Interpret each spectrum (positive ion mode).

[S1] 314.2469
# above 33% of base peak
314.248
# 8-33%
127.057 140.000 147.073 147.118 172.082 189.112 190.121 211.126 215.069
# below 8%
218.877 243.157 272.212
Tentative composition C21H32NO+. A better scan would help confirm this. RT = 7.2 min

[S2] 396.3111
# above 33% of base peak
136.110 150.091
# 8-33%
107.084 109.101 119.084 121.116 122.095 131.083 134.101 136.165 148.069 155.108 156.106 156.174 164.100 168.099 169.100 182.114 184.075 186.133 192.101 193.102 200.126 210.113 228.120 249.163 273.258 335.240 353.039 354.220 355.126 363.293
Tentative composition C23H42NO4+. Much of the strong signal is not assigned to this ion. RT = 7.6 min

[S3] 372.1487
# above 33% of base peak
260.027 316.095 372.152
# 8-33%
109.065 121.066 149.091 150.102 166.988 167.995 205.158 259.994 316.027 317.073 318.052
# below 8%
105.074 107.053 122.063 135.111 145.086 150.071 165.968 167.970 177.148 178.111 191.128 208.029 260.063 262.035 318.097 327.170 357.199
Fragments with one fitting formula: 149.091 C5H13N2O3+, 121.066 C8H9O+. Formula: undetermined. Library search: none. RT = 7.8 min

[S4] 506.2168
# above 33% of base peak
191.142 [C13H19O+]
# 8-33%
192.144 339.231 [C23H31O2+] 506.218 [precursor]
# below 8%
175.112 [C12H15O+] 177.088
Tentative composition C30H36NO2S2+. Estimated probability 0.58. RT = 7.9 min

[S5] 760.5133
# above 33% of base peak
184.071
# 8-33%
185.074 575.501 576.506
Composition C40H75NO10P+; not identified further. RT = 7.9 min

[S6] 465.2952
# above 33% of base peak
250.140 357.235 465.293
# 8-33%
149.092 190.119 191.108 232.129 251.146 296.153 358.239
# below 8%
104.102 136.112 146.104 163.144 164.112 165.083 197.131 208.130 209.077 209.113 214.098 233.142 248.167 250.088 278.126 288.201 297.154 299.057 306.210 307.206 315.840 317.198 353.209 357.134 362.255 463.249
Fragments with one fitting formula: 149.092 C5H13N2O3+, 136.112 C9H14N+. Formula: undetermined. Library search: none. RT = 7.9 min

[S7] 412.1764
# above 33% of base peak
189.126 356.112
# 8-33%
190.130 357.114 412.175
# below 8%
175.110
Likely metal adduct ion. Estimated probability 0.54. RT = 8.2 min

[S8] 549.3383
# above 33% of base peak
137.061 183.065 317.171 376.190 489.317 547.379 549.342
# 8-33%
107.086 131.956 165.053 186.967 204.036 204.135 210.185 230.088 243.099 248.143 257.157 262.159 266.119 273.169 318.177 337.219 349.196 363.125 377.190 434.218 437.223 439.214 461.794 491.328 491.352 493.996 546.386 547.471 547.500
Neutral losses: C2H4O2 to 489.317. Fragments with one fitting formula: 137.061 C8H9O2+, 107.086 C8H11+. Formula: undetermined. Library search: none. RT = 8.3 min

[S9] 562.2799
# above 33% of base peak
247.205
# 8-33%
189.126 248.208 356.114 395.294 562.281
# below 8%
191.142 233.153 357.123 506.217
Formula: undetermined. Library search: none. RT = 8.6 min

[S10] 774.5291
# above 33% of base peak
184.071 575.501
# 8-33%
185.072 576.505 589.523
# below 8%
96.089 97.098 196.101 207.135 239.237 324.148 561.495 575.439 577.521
Tentative composition C41H77NO10P+. RT = 8.7 min

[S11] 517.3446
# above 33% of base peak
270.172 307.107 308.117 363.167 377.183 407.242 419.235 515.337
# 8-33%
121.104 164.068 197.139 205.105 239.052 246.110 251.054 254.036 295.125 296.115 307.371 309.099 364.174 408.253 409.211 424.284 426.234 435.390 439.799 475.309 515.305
Composition C31H50O4P+; not identified further. A better scan would help confirm this. Much of the strong signal is not assigned to this ion. RT = 8.9 min

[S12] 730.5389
# above 33% of base peak
184.072 [C5H15NO4P+] 197.081 [C10H13O4+] 276.267 [C19H34N+] 589.519 [C38H69O4+] 590.526 [C34H73NO4P+] 727.486 730.528
# 8-33%
107.088 133.116 135.105 [C9H13N+•] 175.147 [C13H19+] 185.076 190.984 198.087 235.148 [C18H19+] 273.184 [C18H25O2+] 276.296 277.114 281.105 294.221 295.117 305.137 306.281 [C20H36NO+] 339.288 [C21H39O3+] 366.366 377.267 [C23H37O4+] 386.252 419.276 532.505 586.502 589.576 591.542 600.407 [C32H59NO7P+] 624.495 625.491 728.492
Tentative composition C40H77NO8P+. Likely class: Glycerophospholipids. Estimated probability 0.82. RT = 9.0 min

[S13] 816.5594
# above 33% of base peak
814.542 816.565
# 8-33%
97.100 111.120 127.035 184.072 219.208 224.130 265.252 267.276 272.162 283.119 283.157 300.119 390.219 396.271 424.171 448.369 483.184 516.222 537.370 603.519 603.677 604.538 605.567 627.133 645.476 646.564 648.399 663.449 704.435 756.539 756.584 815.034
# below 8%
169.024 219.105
Neutral losses: C2H4O2 to 756.539. Fragments with one fitting formula: 97.100 C7H13+. Formula: undetermined. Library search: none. RT = 9.2 min

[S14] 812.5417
# above 33% of base peak
599.505 [C39H67O4+] 600.508
# 8-33%
116.070 [C5H10NO2+] 263.237 [C18H31O+]
# below 8%
95.083 123.116 137.131 163.148 [C12H19+] 184.074 [C5H15NO4P+] 601.508
A weak lead: PS 38:4, C44H78NO10P, [M+H]+. A better scan would help confirm this. Estimated probability 0.69. RT = 9.2 min

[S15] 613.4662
# above 33% of base peak
151.076 [C9H11O2+] 169.050 [C8H9O4+] 177.088 179.033 [C9H7O4+] 193.045 195.065 [C10H11O4+] 197.081 [C10H13O4+] 221.042 223.060 [C11H11O5+] 239.057 [C11H11O6+] 241.074
# 8-33%
126.059 147.047 149.062 167.046 167.071 [C9H11O3+] 169.085 [C9H13O3+] 177.050 179.068 179.091 191.105 193.118 211.058 222.047 241.257 242.077 279.231 [C18H31O2+] 297.143 309.203 310.194 [C21H26O2+•] 337.246 341.318 354.312 594.934 611.395 611.450
Tentative composition C35H65O8+. Estimated probability 0.58. RT = 9.3 min.
Structure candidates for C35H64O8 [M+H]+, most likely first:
- Muricapentocin, CCCCCCCCCCCCC(O)C1CCC(C(O)CCC(O)CCCC(O)CCCC(O)CC2=CC(C)OC2=O)O1 (0.12)
- Annopentocin A, CCCCCCCCCCCCC(O)C(O)CCC(O)C1CCC(CC(O)CCCCCC(O)CC2=CC(C)OC2=O)O1 (0.10)
- CCCCCCCCCCCCC(O)C1CCC(C(O)CCCCC(O)CC(O)CCCC(O)CC2=CC(C)OC2=O)O1 (0.09)
- Annomonicin, CCCCCCCCCCCCC(O)C1CCC(C(O)CC(O)CCCCC(O)CCCC(O)CC2=CC(C)OC2=O)O1 (0.06)
- Annomuricin B, CCCCCCCCCCCCC(O)C1CCC(C(O)CCCC(O)C(O)CCCCCC(O)CC2=CC(C)OC2=O)O1 (0.04)
- other (0.59)

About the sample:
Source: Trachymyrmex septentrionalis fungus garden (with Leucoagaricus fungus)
Instrument: maXis
Sample: setting: Georgia (colony collection site); latitude and longitude as deposited: 33.08 N, 81.77 W; material: fungus garden; extract: dichloromethane-methanol 2:1; method: UPLC C18 reversed phase, maXis Q-TOF, ESI positive; health: healthy
Data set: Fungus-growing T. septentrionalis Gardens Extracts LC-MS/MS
